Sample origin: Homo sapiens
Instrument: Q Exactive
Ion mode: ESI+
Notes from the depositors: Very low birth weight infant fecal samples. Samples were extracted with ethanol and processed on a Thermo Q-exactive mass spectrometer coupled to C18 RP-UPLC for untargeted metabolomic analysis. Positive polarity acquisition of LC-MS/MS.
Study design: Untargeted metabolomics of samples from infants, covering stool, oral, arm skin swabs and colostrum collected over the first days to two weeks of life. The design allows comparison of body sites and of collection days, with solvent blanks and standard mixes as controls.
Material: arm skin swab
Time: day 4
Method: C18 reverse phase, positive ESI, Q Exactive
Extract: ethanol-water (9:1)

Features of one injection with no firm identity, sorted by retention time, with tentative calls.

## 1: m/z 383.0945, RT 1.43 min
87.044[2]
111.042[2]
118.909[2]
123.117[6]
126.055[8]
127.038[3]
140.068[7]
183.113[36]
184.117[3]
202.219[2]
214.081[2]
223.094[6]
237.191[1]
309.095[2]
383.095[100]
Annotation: The ion is C15H20NaO10+. This scan alone may not settle the call.

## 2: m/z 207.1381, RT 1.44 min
58.066[12]
83.050[11] (C5H7O+ (C8H12O lost))
93.070[11] (C7H9+ (C6H10O2 lost))
99.044[14] (C5H7O2+ (C8H12 lost))
107.086[17] (C8H11+ (C5H8O2 lost))
109.065[12] (C7H9O+ (C6H10O lost))
119.086[16] (C9H11+ (C4H8O2 lost))
121.101[10] (C9H13+ (C4H6O2 lost))
123.080[15]
147.117[14] (C11H15+ (C2H4O2 lost))
149.060[24] (C9H9O2+ (C4H10 lost))
149.096[100] (C10H13O+ (C3H6O lost))
150.100[12]
161.097[11] (C11H13O+ (C2H6O lost))
165.128[11] (C11H17O+ (C2H2O lost))
189.127[12] (C13H17O+ (H2O lost))
190.122[11]
207.138[73] (C13H19O2+ (precursor))
Annotation: Ion C13H19O2+, likely [M+H]+ of C13H18O2; structure open. Estimated probability 0.73.

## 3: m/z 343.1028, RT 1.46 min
81.034[7] (C5H5O+)
85.029[4] (C4H5O2+)
87.044[15] (C4H7O2+)
89.060[13] (C4H9O2+)
105.034[12] (C7H5O+)
109.028[5] (C6H5O2+)
133.086[7] (C6H13O3+)
140.047[6]
155.071[6] (C8H11O3+ (C7H8O6 lost))
163.076[17] (C10H11O2+ (C5H8O7 lost))
175.097[5] (C8H15O4+ (C7H4O5 lost))
181.050[100] (C9H9O4+ (C6H10O5 lost))
182.053[10]
283.175[7]
325.092[6] (C15H17O8+ (H2O lost))
Annotation: [M+H-H2O]+ of C15H20O10; a weak lead is COc1cc(C(=O)OCC2OC(O)C(O)C(O)C2O)cc(OC)c1O or something close to it. Likely class: Tannins. Estimated probability 0.55.
Possible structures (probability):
COc1cc(C(=O)OCC2OC(O)C(O)C(O)C2O)cc(OC)c1O as [M+H-H2O]+: 0.55
Benzoic acid + 1O, 2MeO, O-Hex, COc1cc(C(=O)OC2OC(CO)C(O)C(O)C2O)cc(OC)c1O as [M+H-H2O]+: 0.09
COc1cc2cc(OC)c1OC1OC(COC2=O)C(O)C(O)C1O as [M+H]+: 0.03
something else: 0.33
